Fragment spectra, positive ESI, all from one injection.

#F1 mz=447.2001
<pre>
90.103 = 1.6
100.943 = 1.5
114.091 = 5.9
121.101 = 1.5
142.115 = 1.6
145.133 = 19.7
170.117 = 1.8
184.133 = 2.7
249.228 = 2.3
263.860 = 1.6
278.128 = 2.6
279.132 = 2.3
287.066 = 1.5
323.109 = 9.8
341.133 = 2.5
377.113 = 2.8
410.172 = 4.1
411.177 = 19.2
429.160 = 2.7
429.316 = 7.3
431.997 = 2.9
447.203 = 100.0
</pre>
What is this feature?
Precursor loses 2 H2O to 411.177. Small ions: 145.133 C7H17N2O+, 114.091 C6H12NO+. RT = 358 s

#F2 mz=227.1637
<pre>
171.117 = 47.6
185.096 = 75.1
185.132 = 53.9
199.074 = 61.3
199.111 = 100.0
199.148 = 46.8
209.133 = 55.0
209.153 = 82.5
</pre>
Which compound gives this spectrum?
Ion formula C13H23O3+; adduct and structure open. A better scan would help confirm this. RT = 449 s

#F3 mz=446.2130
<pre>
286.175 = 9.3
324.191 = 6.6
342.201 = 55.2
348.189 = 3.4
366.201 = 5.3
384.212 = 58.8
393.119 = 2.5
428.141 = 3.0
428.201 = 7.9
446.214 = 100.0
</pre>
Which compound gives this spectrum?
Precursor loses H2O to 428.201. Ranked ion formulas (unconfirmed): C19H32N3O9+ (76% of fragment height). If right, neutral C19H31N3O9, [M+H]+. Under C19H32N3O9+: assigned ions: 428.201 C19H30N3O8+, 384.212 C18H30N3O6+, 366.201 C18H28N3O5+, 348.189 C18H26N3O4+, 342.201 C16H28N3O5+, 324.191 C16H26N3O4+, 286.175 C13H24N3O4+. RT = 129 s

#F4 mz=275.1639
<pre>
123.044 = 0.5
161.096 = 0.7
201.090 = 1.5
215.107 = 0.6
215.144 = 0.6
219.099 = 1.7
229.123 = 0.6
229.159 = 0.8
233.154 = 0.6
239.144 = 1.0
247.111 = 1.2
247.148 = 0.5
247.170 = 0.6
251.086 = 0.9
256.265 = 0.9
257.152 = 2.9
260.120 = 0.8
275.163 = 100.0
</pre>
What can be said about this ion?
Ion C17H23O3+, likely [M+H]+ of C17H22O3; structure open. RT = 408 s

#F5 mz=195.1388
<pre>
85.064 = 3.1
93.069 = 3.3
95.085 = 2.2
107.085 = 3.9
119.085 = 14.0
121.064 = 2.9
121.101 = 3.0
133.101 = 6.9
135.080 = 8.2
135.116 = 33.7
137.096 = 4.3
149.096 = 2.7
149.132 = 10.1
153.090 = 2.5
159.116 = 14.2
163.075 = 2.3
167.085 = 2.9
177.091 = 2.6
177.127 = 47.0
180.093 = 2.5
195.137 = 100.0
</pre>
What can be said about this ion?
Precursor loses H2O to 177.127, 2 H2O to 159.116, CH2O2 to 149.132, C2H4O2 to 135.116. Small ions: 153.090 C9H13O2+, 149.132 C11H17+, 149.096 C10H13O+, 137.096 C9H13O+, 135.116 C10H15+, 135.080 C9H11O+, 133.101 C10H13+, 121.101 C9H13+, 121.064 C8H9O+, 119.085 C9H11+, 107.085 C8H11+, 93.069 C7H9+, 85.064 C5H9O+. RT = 358 s

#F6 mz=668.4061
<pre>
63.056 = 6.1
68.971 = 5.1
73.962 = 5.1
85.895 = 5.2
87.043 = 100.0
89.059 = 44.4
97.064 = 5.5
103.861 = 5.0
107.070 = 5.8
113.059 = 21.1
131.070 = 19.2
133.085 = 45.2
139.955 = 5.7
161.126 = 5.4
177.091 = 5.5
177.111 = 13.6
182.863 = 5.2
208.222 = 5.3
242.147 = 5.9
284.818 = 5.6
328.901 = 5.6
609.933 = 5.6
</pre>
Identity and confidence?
Small ions: 133.085 C6H13O3+, 131.070 C6H11O3+, 113.059 C6H9O2+, 107.070 C4H11O3+, 89.059 C4H9O2+, 87.043 C4H7O2+. RT = 251 s

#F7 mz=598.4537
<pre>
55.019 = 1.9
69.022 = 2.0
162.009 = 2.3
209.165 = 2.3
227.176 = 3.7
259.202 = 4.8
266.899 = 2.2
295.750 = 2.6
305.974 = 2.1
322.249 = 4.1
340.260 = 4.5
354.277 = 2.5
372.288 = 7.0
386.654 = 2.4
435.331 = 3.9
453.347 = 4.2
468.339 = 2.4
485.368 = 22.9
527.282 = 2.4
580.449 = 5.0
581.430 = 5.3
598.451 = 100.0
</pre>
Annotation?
Ranked ion formulas (unconfirmed): C34H61N3NaO4+ (58% of fragment height). RT = 267 s

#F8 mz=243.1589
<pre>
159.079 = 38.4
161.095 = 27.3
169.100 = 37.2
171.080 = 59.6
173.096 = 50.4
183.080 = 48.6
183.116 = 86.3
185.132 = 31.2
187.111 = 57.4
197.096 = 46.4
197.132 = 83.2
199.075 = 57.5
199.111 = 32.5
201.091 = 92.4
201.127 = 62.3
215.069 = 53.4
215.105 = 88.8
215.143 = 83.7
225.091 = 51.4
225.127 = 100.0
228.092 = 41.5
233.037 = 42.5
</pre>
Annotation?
Small ions: 169.100 C13H13+. RT = 414 s

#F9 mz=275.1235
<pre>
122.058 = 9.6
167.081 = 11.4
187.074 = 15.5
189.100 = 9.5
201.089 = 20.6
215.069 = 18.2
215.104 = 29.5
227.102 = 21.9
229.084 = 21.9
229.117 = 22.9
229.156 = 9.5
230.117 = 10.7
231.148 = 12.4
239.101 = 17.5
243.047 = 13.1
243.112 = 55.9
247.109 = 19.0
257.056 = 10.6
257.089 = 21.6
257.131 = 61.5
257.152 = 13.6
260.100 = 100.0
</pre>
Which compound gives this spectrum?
Precursor loses 2 H2O to 239.101, CH2O2 to 229.117. Small ions: 167.081 C8H11N2O2+. RT = 45 s

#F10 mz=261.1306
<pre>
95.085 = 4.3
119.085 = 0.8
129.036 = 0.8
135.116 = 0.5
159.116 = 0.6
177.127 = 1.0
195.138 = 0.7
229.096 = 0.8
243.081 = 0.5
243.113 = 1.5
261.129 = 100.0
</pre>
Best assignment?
Ion formula C10H22NaO6+; adduct and structure open. This ion alone may not settle the call. RT = 134 s

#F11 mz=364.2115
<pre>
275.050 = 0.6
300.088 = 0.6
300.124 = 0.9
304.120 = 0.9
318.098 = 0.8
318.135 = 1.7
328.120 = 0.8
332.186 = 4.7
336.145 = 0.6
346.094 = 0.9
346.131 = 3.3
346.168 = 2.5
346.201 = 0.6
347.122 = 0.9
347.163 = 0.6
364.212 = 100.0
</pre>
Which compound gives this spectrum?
Best ion formula, uncertain: C20H30NO5+. This ion alone may not settle the call. RT = 179 s

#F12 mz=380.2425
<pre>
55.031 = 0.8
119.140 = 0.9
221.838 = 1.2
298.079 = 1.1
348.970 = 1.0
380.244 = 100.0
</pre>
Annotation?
Best ion formula, uncertain: C21H34NO5+. RT = 263 s

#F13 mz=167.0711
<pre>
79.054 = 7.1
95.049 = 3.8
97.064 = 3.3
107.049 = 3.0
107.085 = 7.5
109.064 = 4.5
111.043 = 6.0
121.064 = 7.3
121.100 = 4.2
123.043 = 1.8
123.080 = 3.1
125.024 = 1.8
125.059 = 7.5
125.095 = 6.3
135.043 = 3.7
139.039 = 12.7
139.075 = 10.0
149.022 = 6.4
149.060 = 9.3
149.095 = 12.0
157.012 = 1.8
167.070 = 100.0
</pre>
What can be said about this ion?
Precursor loses H2O to 149.060, CO to 139.075, C2H4 to 139.039, C2H2O to 125.059. Small ions: 139.075 C8H11O2+, 139.039 C7H7O3+, 125.059 C7H9O2+, 123.080 C8H11O+, 123.043 C7H7O2+, 121.064 C8H9O+, 111.043 C6H7O2+, 109.064 C7H9O+, 107.085 C8H11+, 107.049 C7H7O+, 97.064 C6H9O+, 95.049 C6H7O+, 79.054 C6H7+. RT = 25 s

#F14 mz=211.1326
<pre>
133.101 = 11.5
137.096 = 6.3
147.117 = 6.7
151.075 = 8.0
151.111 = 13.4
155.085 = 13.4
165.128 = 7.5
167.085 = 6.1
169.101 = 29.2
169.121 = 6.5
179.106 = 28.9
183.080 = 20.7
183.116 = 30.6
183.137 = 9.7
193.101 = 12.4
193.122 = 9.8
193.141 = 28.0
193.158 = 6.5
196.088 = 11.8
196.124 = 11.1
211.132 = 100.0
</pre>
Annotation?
Best ion formula, uncertain: C12H19O3+. This spectrum alone may not be enough to confirm it. RT = 401 s

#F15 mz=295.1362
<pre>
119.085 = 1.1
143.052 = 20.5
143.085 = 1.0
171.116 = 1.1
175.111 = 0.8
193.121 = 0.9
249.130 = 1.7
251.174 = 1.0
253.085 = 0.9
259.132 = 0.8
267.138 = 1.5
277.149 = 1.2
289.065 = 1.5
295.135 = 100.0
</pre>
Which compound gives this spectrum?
Ranked ion formulas (unconfirmed): C16H23O3S+ (54% of fragment height). Under C16H23O3S+: main product ions: 259.132 C16H19O3+, 249.130 C15H21OS+, 193.121 C12H17O2+, 175.111 C12H15O+, 171.116 C13H15+, 143.085 C11H11+, 143.052 C7H11OS+, 119.085 C9H11+. RT = 278 s

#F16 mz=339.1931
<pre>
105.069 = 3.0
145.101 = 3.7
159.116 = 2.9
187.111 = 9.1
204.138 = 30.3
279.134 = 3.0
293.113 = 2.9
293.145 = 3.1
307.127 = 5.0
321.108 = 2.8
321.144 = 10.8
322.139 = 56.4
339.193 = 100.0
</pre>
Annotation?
Small ions: 159.116 C12H15+, 145.101 C11H13+, 105.069 C8H9+. RT = 188 s

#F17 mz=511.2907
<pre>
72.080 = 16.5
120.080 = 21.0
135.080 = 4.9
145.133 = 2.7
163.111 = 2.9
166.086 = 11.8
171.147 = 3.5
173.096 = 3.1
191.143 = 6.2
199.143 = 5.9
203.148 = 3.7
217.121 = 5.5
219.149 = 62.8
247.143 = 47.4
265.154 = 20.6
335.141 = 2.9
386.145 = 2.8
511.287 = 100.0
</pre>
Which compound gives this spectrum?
[M+H]+ of C28H38N4O5; a weak lead is Bilaid A, CC(C)C(NC(=O)C(N)Cc1ccccc1)C(=O)NC(C(=O)NC(Cc1ccccc1)C(=O)O)C(C)C or something close to it. RT = 389 s.
Annotated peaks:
511.287 = C28H39N4O5+ precursor
335.141 = C25H19O+ (C3H20N4O4 lost)
265.154 = C14H21N2O3+
247.143 = C14H19N2O2+
219.149 = C13H19N2O+
217.121 = C14H17O2+
199.143 = C10H19N2O2+
191.143 = C13H19O+
173.096 = C12H13O+
166.086 = C9H12NO2+
163.111 = C11H15O+
145.133 = C7H17N2O+
135.080 = C9H11O+
120.080 = C8H10N+
72.080 = C4H10N+
Ranked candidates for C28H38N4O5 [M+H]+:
Bilaid A, CC(C)C(NC(=O)C(N)Cc1ccccc1)C(=O)NC(C(=O)NC(Cc1ccccc1)C(=O)O)C(C)C, p=0.69
not listed, p=0.31

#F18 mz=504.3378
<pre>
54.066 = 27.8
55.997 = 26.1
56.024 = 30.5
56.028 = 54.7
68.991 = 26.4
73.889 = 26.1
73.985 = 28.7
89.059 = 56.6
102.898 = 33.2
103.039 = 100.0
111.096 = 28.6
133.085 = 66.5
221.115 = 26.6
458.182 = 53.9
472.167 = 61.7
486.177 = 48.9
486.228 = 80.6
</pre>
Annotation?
Best ion formula, uncertain: C22H50NO11+. A better scan would help confirm this. RT = 226 s

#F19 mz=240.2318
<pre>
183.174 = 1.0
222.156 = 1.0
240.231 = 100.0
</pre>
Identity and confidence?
Best ion formula, uncertain: C15H30NO+. This ion alone may not settle the call. RT = 435 s.
Annotated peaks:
240.231 = C15H30NO+ precursor
183.174 = C12H23O+ (C3H7N lost)

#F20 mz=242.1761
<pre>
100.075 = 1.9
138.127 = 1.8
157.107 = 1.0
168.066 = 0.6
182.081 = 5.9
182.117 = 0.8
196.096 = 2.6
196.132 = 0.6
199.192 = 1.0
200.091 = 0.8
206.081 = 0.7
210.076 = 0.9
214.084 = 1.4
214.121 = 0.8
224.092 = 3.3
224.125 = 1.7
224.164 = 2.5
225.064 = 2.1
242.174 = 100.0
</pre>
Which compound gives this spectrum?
Small ions: 138.127 C9H16N+, 100.075 C5H10NO+. RT = 174 s

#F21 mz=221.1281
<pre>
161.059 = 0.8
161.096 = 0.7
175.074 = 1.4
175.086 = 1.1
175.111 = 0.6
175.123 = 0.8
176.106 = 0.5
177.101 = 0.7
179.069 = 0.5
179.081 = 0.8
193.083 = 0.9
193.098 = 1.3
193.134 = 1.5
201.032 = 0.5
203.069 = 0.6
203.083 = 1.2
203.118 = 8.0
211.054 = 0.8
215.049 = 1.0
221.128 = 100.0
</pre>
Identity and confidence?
Ion C12H17N2O2+, likely [M+H]+ of C12H16N2O2; structure open. RT = 135 s.
Annotated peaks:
221.128 = C12H17N2O2+ precursor
203.118 = C12H15N2O+ (H2O lost)
193.134 = C11H17N2O+ (CO lost)
179.081 = C9H11N2O2+ (C3H6 lost)
177.101 = C10H13N2O+ (C2H4O lost)
176.106 = C11H14NO+ (CH3NO lost)
175.123 = C11H15N2+ (CH2O2 lost)
175.086 = C10H11N2O+ (C2H6O lost)
175.074 = C11H11O2+ (CH6N2 lost)
161.096 = C11H13O+ (CH4N2O lost)
161.059 = C10H9O2+ (C2H8N2 lost)
Ranked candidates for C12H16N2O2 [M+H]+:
Collacyclumine C, CC1=C2NC(C)(C)C(=O)C2=NC(C)(C)C1=O, p=0.06
4-(5,6,7,8-tetrahydro-1,8-naphthyridin-2-yl)butanoic acid, O=C(O)CCCc1ccc2c(n1)NCCC2, p=0.04
not listed, p=0.90

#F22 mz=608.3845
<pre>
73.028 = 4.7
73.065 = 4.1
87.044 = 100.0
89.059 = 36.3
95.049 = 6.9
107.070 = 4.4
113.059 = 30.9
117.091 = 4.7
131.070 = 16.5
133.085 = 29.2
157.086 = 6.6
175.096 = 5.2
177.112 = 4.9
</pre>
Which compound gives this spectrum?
Likely HO-PEG13-OH, OCCOCCOCCOCCOCCOCCOCCOCCOCCOCCOCCOCCOCCO (C26H54O14, [M+NH4]+). Likely class: Organooxygen compounds. RT = 290 s.
Annotated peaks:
177.112 = C8H17O4+
175.096 = C8H15O4+
157.086 = C8H13O3+
133.085 = C6H13O3+
131.070 = C6H11O3+
117.091 = C6H13O2+
113.059 = C6H9O2+
107.070 = C4H11O3+
95.049 = C6H7O+
89.059 = C4H9O2+
87.044 = C4H7O2+
73.065 = C4H9O+
73.028 = C3H5O2+
Ranked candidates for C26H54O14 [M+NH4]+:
HO-PEG13-OH, OCCOCCOCCOCCOCCOCCOCCOCCOCCOCCOCCOCCOCCO, p=0.78
not listed, p=0.22

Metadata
Source given for the study: environmental samples
Acquired on: LTQ Orbitrap Elite
Study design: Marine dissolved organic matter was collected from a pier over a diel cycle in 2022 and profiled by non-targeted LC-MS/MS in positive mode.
Setting: coastal pier, diel sampling
Method: positive mode DDA LC-MS/MS, LTQ Orbitrap Elite
Extract: PPL solid-phase extraction
Material: seawater dissolved organic matter
Title: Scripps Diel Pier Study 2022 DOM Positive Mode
Tags: DOM, Non-targeted LC-MS/MS, marine, diel
MassIVE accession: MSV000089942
